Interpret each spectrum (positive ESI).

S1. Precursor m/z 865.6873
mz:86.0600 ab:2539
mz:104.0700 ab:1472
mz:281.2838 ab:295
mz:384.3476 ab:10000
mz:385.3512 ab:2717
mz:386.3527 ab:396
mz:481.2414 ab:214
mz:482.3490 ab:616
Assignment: Low-mass fragments fit 104.0700 C4H10NO2+, 86.0600 C4H8NO+. Observed at 542 s.

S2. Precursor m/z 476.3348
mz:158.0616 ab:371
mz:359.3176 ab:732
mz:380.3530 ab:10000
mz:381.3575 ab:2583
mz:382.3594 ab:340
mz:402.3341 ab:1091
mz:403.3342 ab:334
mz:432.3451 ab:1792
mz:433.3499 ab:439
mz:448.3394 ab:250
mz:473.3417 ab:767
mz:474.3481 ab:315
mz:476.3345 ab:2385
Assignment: Mass differences fit CO2 to 432.3451, C2H2O3 to 402.3341. Observed at 545 s.

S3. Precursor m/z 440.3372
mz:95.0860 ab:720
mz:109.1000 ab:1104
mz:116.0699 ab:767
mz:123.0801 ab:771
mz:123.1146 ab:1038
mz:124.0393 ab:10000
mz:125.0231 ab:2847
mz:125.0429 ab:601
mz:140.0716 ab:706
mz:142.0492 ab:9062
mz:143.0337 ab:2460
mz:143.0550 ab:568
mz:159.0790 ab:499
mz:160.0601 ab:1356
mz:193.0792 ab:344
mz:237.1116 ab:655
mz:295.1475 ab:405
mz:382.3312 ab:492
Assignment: Best ion formula, uncertain: C25H46NO5+. Observed at 550 s.
Chance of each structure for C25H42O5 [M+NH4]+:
octadecyl 3,4,5-trihydroxybenzoate, CCCCCCCCCCCCCCCCCCOC(=O)c1cc(O)c(O)c(O)c1, p=0.10
16-methylheptadecyl 3,4,5-trihydroxybenzoate, CC(C)CCCCCCCCCCCCCCCOC(=O)c1cc(O)c(O)c(O)c1, p=0.04
none of these, p=0.86
Annotated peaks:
m/z 382.3312 C23H44NO3+
m/z 237.1116 C13H17O4+
m/z 160.0601 C6H10NO4+
m/z 143.0337 C6H7O4+
m/z 142.0492 C6H8NO3+
m/z 125.0231 C6H5O3+
m/z 124.0393 C6H6NO2+
m/z 123.0801 C8H11O+
m/z 116.0699 C5H10NO2+
m/z 95.0860 C7H11+

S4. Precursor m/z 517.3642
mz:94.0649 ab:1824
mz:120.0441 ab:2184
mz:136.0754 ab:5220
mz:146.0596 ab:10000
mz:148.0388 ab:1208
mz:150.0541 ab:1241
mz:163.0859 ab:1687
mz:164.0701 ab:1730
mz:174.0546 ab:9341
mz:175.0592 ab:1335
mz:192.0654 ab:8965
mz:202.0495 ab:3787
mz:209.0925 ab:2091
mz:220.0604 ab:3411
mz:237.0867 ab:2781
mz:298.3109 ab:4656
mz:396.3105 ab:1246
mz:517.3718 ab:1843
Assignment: Ion C30H49N2O5+, likely [M+H]+ of C30H48N2O5; structure open. Observed at 550 s.
Chance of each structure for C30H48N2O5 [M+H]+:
CCCCCCCCCCCCCCCCCCC(=O)NC(CC(=O)c1ccccc1NC=O)C(=O)O (in silico), p=0.19
none of these, p=0.81
Annotated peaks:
m/z 396.3105 C23H42NO4+
m/z 298.3109 C19H40NO+
m/z 237.0867 C11H13N2O4+
m/z 220.0604 C11H10NO4+
m/z 209.0925 C10H13N2O3+
m/z 202.0495 C11H8NO3+
m/z 192.0654 C10H10NO3+
m/z 174.0546 C10H8NO2+
m/z 164.0701 C9H10NO2+
m/z 163.0859 C9H11N2O+
m/z 150.0541 C8H8NO2+
m/z 148.0388 C8H6NO2+
m/z 146.0596 C9H8NO+
m/z 136.0754 C8H10NO+
m/z 120.0441 C7H6NO+
m/z 94.0649 C6H8N+

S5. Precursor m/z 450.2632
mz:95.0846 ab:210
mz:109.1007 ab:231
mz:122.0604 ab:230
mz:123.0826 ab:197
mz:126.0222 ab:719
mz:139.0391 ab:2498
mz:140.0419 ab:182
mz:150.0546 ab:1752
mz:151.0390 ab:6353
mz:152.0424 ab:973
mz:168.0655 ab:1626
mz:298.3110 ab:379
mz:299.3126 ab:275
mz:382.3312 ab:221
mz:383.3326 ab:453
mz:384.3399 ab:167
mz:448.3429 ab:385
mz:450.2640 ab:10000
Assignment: Low-mass fragments fit 168.0655 C8H10NO3+, 139.0391 C7H7O3+. Observed at 552 s.

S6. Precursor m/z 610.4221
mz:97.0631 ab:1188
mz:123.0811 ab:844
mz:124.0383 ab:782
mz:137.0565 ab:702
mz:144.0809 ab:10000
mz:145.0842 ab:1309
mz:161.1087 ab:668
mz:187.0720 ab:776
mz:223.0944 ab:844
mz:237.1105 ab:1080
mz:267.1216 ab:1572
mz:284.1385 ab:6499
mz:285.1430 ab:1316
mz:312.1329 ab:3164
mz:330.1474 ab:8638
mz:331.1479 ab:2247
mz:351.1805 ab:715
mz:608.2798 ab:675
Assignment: Best ion formula, uncertain: C36H56N3O5+. Observed at 552 s.
Annotated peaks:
m/z 330.1474 C22H20NO2+
m/z 312.1329 C17H18N3O3+
m/z 284.1385 C16H18N3O2+
m/z 267.1216 C14H19O5+
m/z 187.0720 C7H11N2O4+
m/z 144.0809 C10H10N+
m/z 124.0383 C6H6NO2+
m/z 123.0811 C8H11O+

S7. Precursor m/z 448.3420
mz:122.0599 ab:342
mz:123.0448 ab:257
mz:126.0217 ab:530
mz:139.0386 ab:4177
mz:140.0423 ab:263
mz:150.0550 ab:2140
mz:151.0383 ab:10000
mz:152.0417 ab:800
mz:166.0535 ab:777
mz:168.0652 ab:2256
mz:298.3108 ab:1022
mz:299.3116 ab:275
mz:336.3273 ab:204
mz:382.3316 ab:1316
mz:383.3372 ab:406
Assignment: Low-mass fragments fit 168.0652 C8H10NO3+, 139.0386 C7H7O3+. Observed at 553 s.

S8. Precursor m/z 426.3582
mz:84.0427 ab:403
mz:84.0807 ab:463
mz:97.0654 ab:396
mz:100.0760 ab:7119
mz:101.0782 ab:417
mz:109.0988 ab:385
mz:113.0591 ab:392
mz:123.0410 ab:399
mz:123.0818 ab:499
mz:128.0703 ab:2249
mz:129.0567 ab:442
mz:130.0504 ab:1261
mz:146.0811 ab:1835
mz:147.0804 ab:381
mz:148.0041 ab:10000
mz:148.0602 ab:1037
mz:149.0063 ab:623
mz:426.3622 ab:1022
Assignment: Best ion formula, uncertain: C25H48NO4+. Observed at 553 s.
Annotated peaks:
m/z 148.0602 C5H10NO4+
m/z 146.0811 C6H12NO3+
m/z 130.0504 C5H8NO3+
m/z 128.0703 C6H10NO2+
m/z 100.0760 C5H10NO+
m/z 84.0807 C5H10N+

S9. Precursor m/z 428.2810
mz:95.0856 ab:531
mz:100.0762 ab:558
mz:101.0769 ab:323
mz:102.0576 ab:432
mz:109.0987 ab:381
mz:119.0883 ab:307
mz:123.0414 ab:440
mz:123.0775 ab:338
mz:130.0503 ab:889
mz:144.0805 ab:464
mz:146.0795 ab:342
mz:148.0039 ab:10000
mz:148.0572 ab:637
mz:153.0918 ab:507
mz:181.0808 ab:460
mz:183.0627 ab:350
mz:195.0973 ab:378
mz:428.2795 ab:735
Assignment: Low-mass fragments fit 130.0503 C5H8NO3+, 100.0762 C5H10NO+, 95.0856 C7H11+. Observed at 555 s.

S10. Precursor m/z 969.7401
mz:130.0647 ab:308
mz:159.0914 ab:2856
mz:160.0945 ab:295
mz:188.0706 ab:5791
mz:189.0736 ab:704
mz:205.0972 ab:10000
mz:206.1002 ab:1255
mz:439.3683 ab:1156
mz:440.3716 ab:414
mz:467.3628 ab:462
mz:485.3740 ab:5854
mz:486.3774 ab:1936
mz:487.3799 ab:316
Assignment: Ion C60H97N4O6+, likely [2M+H]+ of C30H48N2O3; structure open. Class: Carboxylic acids and derivatives. Another ion of the same compound would help confirm this. Observed at 558 s.
Annotated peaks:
m/z 485.3740 C30H49N2O3+
m/z 467.3628 C30H47N2O2+
m/z 439.3683 C29H47N2O+
m/z 205.0972 C11H13N2O2+
m/z 188.0706 C11H10NO2+
m/z 159.0914 C10H11N2+

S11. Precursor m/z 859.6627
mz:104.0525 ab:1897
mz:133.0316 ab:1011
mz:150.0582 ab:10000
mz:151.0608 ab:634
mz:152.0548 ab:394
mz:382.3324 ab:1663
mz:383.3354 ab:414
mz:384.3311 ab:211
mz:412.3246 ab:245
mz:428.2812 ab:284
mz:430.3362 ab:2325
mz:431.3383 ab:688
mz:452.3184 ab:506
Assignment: Ion C48H95N2O6S2+, likely [2M+H]+ of C24H47NO3S; structure open. Another ion of the same compound would help confirm this. Observed at 561 s.
Annotated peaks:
m/z 452.3184 C26H46NO3S+
m/z 382.3324 C23H44NO3+
m/z 150.0582 C5H12NO2S+
m/z 133.0316 C5H9O2S+
m/z 104.0525 C4H10NS+

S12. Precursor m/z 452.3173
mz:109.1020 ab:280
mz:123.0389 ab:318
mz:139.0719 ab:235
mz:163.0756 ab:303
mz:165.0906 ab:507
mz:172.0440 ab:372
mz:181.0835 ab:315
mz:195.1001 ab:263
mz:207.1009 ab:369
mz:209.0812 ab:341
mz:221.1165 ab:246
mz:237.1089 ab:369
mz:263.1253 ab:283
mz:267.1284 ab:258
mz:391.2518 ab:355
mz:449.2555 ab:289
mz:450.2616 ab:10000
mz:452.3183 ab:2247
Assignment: Ion formula C24H47NNaO3S+; adduct and structure open. Another ion of the same compound would help confirm this. Some main peaks are unassigned, so the spectrum may be mixed. Observed at 561 s.

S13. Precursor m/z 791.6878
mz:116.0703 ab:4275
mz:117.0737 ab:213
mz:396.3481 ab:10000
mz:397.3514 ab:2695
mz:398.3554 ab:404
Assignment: Best ion formula, uncertain: C48H91N2O6+. Another ion of the same compound would help confirm this. Observed at 563 s.
Annotated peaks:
m/z 396.3481 C24H46NO3+
m/z 116.0703 C5H10NO2+

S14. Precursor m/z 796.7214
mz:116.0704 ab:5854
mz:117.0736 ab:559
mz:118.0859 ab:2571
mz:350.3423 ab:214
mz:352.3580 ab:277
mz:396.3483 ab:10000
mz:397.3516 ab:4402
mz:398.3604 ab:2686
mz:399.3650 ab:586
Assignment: Best ion formula, uncertain: C48H95N2O6+. What was isolated is the M+1 isotope of that ion. Observed at 565 s.

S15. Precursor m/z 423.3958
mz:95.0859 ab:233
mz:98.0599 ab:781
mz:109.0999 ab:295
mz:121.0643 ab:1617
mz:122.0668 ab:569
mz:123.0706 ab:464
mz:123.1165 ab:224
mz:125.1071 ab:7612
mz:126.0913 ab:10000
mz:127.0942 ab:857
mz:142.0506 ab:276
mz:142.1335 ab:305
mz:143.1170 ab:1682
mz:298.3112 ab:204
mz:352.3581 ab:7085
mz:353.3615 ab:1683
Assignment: Tentative formulas, best first: C26H51N2O2+ (68% of fragment height). If right, neutral C26H50N2O2, [M+H]+. Under C26H51N2O2+: peaks explained: 352.3581 C23H46NO+, 143.1170 C7H15N2O+, 126.0913 C7H12NO+, 125.1071 C7H13N2+, 121.0643 C8H9O+, 98.0599 C5H8NO+. Observed at 568 s.

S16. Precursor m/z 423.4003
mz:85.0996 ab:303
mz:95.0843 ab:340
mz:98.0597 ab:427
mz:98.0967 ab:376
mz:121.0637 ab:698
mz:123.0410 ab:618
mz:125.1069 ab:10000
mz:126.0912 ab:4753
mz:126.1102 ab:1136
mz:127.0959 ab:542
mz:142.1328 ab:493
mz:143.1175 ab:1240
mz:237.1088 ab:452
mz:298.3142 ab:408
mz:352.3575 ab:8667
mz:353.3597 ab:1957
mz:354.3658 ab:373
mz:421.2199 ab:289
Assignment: Low-mass fragments fit 126.0912 C7H12NO+, 125.1069 C7H13N2+. Observed at 569 s.

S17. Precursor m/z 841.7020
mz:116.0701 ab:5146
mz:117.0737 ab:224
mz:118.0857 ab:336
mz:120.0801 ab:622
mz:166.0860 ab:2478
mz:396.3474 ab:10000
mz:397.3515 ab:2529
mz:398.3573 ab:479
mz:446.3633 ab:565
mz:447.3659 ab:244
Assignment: A weak lead: FA 22:1 amide of alanine, C25H47NO3, [2M+Na]+. Another ion of the same compound would help confirm this. Observed at 570 s.
Annotated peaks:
m/z 446.3633 C28H48NO3+
m/z 396.3474 C24H46NO3+
m/z 166.0860 C9H12NO2+
m/z 120.0801 C8H10N+
m/z 116.0701 C5H10NO2+

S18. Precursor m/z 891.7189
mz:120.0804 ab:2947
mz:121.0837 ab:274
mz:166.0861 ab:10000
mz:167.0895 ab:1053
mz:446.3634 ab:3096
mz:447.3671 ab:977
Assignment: Best ion formula, uncertain: C56H95N2O6+. Another ion of the same compound would help confirm this. Observed at 571 s.
Annotated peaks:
m/z 446.3634 C28H48NO3+
m/z 166.0861 C9H12NO2+
m/z 120.0804 C8H10N+

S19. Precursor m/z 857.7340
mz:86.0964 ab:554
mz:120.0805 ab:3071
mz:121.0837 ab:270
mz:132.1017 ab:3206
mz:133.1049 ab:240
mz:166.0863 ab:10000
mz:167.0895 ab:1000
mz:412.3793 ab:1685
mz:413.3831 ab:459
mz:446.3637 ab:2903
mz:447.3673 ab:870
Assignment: Low-mass fragments fit 132.1017 C6H14NO2+, 120.0805 C8H10N+, 86.0964 C5H12N+. Commonly read as 120.0805 (phenylalanine immonium), though other structures fit. Observed at 573 s.

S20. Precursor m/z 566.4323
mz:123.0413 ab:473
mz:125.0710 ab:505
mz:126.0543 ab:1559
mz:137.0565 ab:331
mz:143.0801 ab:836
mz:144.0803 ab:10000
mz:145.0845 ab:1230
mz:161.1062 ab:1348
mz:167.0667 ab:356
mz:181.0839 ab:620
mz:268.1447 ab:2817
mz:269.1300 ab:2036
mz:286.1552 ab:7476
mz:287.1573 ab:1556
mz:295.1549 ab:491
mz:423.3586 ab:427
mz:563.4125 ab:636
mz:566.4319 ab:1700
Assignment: Low-mass fragments fit 161.1062 C10H13N2+, 144.0803 C10H10N+, 125.0710 C6H9N2O+. Observed at 576 s.

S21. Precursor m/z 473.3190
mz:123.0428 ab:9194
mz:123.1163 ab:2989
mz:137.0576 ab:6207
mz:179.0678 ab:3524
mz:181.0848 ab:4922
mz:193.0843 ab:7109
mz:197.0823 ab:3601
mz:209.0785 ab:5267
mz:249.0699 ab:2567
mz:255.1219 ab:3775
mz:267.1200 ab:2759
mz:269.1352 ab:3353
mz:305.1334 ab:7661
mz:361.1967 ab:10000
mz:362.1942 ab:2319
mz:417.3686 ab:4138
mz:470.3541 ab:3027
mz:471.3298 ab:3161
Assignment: Low-mass fragments fit 123.1163 C9H15+. Observed at 582 s.

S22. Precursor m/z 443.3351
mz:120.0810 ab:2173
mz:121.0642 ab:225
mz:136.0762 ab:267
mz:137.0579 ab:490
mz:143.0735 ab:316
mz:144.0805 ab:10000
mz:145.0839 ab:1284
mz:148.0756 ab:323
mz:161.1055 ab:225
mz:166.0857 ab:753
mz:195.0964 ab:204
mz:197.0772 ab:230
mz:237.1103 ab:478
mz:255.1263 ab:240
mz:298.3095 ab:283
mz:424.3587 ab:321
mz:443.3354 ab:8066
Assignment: Low-mass fragments fit 144.0805 C10H10N+, 120.0810 C8H10N+. Commonly read as 120.0810 (phenylalanine immonium), though other structures fit. Observed at 588 s.

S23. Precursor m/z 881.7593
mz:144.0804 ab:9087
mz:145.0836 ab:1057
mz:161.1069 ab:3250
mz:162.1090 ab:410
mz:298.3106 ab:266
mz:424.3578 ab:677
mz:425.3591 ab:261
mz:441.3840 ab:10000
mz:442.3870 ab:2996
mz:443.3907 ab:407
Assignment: Possibly a dimer of the ion at 441.3840. Low-mass fragments fit 161.1069 C10H13N2+, 144.0804 C10H10N+. Observed at 593 s.

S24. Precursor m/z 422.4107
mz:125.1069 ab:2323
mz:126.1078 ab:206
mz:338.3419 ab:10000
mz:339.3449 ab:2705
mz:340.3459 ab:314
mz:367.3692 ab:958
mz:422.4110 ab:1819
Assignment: Tentative formulas, best first: C26H52N3O+ (74% of fragment height). If right, neutral C26H51N3O, [M+H]+. Under C26H52N3O+: assigned ions: 367.3692 C23H47N2O+, 338.3419 C22H44NO+, 125.1069 C7H13N2+. Observed at 594 s.

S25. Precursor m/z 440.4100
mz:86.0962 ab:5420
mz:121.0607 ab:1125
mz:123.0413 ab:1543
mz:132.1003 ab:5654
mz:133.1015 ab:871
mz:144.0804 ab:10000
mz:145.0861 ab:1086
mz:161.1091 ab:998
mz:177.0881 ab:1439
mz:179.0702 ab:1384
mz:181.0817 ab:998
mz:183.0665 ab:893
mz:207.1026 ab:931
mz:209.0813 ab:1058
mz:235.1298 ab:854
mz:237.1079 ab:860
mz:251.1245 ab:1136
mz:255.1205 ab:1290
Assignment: Ion C27H54NO3+, likely [M+H]+ of C27H53NO3; structure open. Observed at 606 s.

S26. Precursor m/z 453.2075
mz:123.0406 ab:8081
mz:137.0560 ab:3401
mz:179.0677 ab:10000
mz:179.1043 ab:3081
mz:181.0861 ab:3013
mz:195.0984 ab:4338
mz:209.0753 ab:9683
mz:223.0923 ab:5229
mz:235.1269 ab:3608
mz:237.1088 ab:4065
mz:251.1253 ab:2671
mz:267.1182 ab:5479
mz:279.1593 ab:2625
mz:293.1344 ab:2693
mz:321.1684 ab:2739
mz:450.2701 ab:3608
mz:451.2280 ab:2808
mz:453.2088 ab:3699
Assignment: Best ion formula, uncertain: C21H34NaO9+. A better scan would help confirm this. Observed at 650 s.
Annotated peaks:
m/z 453.2088 C21H34NaO9+ (precursor)
m/z 321.1684 C18H25O5+
m/z 293.1344 C14H22NaO5+
m/z 279.1593 C16H23O4+
m/z 251.1253 C12H20NaO4+
m/z 237.1088 C11H18NaO4+
m/z 195.0984 C9H16NaO3+
m/z 181.0861 C10H13O3+
m/z 179.1043 C9H16NaO2+
m/z 179.0677 C8H12NaO3+
m/z 123.0406 C5H8NaO2+

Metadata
Instrument: maXis
Preparation in this study: Fatty acids chemically coupled to amines; crude mixtures analysed by LC-MS/MS on a Bruker maXis Q-ToF in positive mode, Kinetex polar C18 column, water/acetonitrile with 0.1% formic acid gradient.
This injection: method: LC-MS/MS positive mode, maXis Q-ToF; material: synthetic N-acyl amide mixture from C19:0 fatty acid; run type: standard
Data set: Synthetic mixtures of acyl amides
